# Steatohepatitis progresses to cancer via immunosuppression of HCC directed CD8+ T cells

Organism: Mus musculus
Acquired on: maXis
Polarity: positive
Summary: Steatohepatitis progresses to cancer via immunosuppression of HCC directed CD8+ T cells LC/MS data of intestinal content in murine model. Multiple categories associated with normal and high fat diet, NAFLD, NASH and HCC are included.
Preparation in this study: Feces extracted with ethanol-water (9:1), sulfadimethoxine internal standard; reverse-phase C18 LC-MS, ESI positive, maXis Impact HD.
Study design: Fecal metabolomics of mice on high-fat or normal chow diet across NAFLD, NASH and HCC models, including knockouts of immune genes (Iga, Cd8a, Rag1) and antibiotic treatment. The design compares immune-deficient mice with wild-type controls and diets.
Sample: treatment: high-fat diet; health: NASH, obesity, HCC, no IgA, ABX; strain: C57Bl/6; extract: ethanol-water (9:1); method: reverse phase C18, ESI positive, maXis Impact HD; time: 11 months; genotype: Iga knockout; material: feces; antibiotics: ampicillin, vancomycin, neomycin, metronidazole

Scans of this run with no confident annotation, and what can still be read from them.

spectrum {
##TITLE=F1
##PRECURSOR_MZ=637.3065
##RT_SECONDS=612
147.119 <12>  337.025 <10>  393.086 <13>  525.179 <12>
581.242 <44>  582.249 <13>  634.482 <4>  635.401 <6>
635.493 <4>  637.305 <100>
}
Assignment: Precursor loses C4H8 to 581.242. Candidate ion formulas, none certain: C30H53O10S2+ (score 0.14, explains 70%). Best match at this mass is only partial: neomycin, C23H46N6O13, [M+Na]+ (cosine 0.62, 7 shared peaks).

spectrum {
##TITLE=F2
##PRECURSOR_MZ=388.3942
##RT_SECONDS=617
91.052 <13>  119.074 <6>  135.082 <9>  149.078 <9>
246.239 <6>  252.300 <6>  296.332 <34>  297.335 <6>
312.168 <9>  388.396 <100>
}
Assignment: [M]+ of C27H50N; a weak lead is N-Benzyldimethylstearyl ammonium, CCCCCCCCCCCCCCCCCC[N+](C)(C)Cc1ccccc1 or something close to it.

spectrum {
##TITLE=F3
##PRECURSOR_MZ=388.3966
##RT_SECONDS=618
91.054 <11> [C7H7+]  112.088 <4>  119.086 <10> [C9H11+]  128.015 <4>
165.092 <4>  296.333 <26> [C20H42N+ loss of C7H8]  297.334 <9>  344.325 <4>
365.842 <7>  388.393 <100> [precursor]
}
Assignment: [M]+ of C27H50N; a weak lead is N-Benzyldimethylstearyl ammonium, CCCCCCCCCCCCCCCCCC[N+](C)(C)Cc1ccccc1 or something close to it.
Chance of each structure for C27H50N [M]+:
0.43 N-Benzyldimethylstearyl ammonium, CCCCCCCCCCCCCCCCCC[N+](C)(C)Cc1ccccc1
0.57 none of these

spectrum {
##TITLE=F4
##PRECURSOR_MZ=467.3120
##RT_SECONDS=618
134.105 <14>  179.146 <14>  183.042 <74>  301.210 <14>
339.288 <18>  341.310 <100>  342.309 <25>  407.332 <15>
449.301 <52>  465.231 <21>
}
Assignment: Ion formula probably C23H48O7P+. A better scan would help confirm this.

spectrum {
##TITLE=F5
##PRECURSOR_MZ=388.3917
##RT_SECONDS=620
91.053 <21> [C7H7+]  119.085 <5> [C9H11+]  149.019 <4>  183.144 <3>
268.303 <4>  271.127 <3>  276.160 <3>  296.330 <23> [C20H42N+ loss of C7H8]
297.337 <6>  388.392 <100> [precursor]
}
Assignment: [M]+ of C27H50N; a weak lead is N-Benzyldimethylstearyl ammonium, CCCCCCCCCCCCCCCCCC[N+](C)(C)Cc1ccccc1 or something close to it. Class: Benzene and substituted derivatives. A better scan would help confirm this.
Chance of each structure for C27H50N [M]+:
0.57 N-Benzyldimethylstearyl ammonium, CCCCCCCCCCCCCCCCCC[N+](C)(C)Cc1ccccc1
0.03 benzyl-methyl-octyl-undecylazanium, CCCCCCCCCCC[N+](C)(CCCCCCCC)Cc1ccccc1
0.40 none of these

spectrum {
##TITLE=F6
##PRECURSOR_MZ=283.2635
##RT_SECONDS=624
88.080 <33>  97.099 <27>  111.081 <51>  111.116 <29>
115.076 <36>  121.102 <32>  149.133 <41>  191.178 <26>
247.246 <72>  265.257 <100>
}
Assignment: The ion is C18H35O2+.

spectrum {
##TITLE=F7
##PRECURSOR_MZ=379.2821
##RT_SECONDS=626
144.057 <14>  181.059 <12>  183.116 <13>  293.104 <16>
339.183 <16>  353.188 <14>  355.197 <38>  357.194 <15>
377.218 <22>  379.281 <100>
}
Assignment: The ion is C21H40NaO4+. A better scan would help confirm this. Some main peaks are unassigned, so the spectrum may be mixed.

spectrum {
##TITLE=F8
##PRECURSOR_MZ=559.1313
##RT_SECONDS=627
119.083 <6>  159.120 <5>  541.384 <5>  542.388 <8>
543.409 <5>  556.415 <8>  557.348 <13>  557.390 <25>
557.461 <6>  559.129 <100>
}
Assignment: Formula: undetermined. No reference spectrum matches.

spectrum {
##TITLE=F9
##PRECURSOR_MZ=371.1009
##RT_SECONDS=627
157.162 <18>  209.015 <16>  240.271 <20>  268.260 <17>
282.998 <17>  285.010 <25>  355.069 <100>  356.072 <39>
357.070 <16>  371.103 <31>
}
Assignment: Likely siloxane background ion. A better scan would help confirm this.

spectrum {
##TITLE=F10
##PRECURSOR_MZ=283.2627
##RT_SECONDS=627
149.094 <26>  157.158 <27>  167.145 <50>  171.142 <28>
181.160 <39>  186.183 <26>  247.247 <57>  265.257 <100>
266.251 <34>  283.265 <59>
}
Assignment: The ion is C18H35O2+. Some main peaks are unassigned, so the spectrum may be mixed.

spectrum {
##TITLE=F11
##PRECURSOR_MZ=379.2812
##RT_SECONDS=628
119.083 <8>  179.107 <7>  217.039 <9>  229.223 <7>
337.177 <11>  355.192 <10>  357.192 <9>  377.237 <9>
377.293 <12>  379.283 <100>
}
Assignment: The ion is C21H40NaO4+. A better scan would help confirm this.

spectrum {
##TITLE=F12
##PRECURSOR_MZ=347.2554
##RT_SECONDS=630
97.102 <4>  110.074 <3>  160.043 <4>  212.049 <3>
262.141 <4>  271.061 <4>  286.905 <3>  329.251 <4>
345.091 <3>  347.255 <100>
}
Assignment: Ion formula probably C20H36NaO3+. This ion alone may not settle the call.

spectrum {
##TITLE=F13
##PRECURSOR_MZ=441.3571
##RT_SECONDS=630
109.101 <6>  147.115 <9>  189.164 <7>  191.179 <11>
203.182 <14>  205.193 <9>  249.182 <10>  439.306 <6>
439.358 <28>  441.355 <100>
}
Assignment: Formula: undetermined. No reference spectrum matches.

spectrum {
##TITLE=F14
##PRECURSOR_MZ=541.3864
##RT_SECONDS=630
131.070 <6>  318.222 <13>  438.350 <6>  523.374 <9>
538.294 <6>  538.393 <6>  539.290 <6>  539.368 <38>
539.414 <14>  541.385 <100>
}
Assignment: Precursor loses H2O to 523.374. Formula: undetermined. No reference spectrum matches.

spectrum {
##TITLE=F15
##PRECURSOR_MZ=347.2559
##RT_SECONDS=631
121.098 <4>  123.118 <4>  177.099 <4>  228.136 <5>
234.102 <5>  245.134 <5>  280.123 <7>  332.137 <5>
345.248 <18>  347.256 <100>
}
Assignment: The ion is C20H36NaO3+. This ion alone may not settle the call.

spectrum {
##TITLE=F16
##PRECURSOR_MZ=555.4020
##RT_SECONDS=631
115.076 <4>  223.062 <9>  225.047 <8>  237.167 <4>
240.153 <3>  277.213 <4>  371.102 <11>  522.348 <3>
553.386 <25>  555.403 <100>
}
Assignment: Ion formula probably C35H55O5+. A better scan would help confirm this.

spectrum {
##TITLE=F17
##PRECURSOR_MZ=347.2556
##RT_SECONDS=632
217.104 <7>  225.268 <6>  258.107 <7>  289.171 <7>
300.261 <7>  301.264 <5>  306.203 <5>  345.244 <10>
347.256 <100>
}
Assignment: The ion is C20H36NaO3+. This ion alone may not settle the call.

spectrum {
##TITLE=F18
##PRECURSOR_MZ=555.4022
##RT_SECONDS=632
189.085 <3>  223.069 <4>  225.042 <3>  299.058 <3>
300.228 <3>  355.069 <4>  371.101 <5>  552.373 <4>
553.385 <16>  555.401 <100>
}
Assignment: Ion formula probably C35H55O5+. A better scan would help confirm this.

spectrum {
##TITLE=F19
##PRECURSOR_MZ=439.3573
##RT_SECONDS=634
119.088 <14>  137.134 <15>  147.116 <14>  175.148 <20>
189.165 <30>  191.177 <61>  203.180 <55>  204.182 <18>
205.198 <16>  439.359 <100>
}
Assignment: The ion is C30H47O2+.

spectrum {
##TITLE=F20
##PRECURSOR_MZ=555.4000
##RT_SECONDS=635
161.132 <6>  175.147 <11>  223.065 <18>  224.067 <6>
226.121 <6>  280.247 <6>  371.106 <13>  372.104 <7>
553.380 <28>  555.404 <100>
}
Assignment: Ion formula probably C35H55O5+. A better scan would help confirm this.

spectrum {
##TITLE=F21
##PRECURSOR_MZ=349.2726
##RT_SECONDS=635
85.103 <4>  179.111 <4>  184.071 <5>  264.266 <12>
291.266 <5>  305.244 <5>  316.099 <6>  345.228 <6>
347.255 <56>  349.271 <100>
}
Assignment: The ion is C20H38NaO3+. This ion alone may not settle the call.

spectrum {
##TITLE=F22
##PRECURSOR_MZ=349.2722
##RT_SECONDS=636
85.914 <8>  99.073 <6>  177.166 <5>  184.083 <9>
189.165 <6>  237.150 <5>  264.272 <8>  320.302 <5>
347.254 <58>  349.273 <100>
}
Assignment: Ion formula probably C22H37O3+. A better scan would help confirm this.

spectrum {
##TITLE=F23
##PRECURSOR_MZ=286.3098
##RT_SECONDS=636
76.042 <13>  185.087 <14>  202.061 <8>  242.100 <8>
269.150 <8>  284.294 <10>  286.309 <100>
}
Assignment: Ion formula probably C18H40NO+. A better scan would help confirm this.

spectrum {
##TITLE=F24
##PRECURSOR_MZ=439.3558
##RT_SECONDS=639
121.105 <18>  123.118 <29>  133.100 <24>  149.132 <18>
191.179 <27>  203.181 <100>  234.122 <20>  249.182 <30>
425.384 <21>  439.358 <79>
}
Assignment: The ion is C30H47O2+.

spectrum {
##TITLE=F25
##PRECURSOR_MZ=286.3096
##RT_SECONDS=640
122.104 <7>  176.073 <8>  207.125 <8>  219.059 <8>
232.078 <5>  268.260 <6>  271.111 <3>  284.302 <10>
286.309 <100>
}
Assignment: Ion formula probably C18H40NO+. A better scan would help confirm this.

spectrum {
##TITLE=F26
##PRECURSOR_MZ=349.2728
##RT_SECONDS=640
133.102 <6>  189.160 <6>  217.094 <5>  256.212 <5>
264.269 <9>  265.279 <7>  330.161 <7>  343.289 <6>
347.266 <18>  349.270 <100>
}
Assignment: Small ions: 133.102 C10H13+. Formula: undetermined. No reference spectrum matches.

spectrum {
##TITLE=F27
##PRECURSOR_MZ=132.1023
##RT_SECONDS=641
86.067 <5>  86.096 <100> [C5H12N+ loss of CH2O2]  87.104 <6>  89.002 <3>
90.050 <4>  116.039 <3>  132.102 <77> [precursor]
}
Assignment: [M+H]+ of C6H13NO2; a weak lead is Leucine, CC(C)CC(N)C(=O)O or something close to it. Class: Carboxylic acids and derivatives.
Chance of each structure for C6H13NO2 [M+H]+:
0.63 Leucine, CC(C)CC(N)C(=O)O
0.06 Isoleucine, CCC(C)C(N)C(=O)O
0.31 none of these

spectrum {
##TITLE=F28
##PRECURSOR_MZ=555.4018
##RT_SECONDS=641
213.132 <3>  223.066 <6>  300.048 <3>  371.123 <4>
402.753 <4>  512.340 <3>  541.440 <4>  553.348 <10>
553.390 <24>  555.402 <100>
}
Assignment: Ion formula probably C35H55O5+. A better scan would help confirm this.

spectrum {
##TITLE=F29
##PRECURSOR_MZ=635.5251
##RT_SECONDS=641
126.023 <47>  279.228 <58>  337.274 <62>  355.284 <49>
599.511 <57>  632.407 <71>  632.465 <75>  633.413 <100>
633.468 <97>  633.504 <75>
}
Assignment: Ion formula probably C39H71O6+.

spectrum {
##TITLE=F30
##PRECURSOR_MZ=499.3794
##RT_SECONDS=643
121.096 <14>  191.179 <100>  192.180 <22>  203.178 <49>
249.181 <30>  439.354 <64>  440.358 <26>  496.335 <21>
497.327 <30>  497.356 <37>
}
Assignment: The ion is C32H51O4+. Some main peaks are unassigned, so the spectrum may be mixed.
